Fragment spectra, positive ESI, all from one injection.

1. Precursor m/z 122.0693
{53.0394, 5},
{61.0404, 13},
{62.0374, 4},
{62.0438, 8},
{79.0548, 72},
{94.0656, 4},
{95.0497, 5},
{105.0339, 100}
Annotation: Small ions: 53.0394 C4H5+. Eluted at 22 s.

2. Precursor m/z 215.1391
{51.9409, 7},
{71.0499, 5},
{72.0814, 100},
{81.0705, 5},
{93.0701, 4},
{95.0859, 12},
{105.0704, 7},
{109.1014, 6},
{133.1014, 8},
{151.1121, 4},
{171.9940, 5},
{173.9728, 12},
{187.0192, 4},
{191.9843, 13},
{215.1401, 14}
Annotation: Best ion formula, uncertain: C10H19N2O3+. Confidence 0.60. Eluted at 23 s.
Fragment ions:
  m/z 71.0499 C4H7O+
  m/z 72.0814 C4H10N+
  m/z 81.0705 C6H9+
  m/z 93.0701 C7H9+
  m/z 95.0859 C7H11+
  m/z 105.0704 C8H9+
  m/z 109.1014 C8H13+
  m/z 215.1401 C10H19N2O3+ (precursor)

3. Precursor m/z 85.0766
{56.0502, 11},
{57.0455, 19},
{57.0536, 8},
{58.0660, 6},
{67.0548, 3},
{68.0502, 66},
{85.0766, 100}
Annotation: Best ion formula, uncertain: C4H9N2+. Confidence 0.89. Eluted at 24 s.
Fragment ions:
  m/z 56.0502 C3H6N+ loss of CH3N
  m/z 57.0455 C2H5N2+ loss of C2H4
  m/z 58.0660 C3H8N+ loss of HCN
  m/z 68.0502 C4H6N+ loss of NH3
  m/z 85.0766 C4H9N2+ (precursor)

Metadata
Mass spectrometer: Q Exactive Plus
Material: carnitine standard
Method: positive mode, Q Exactive Plus
Run type: standard
Dataset: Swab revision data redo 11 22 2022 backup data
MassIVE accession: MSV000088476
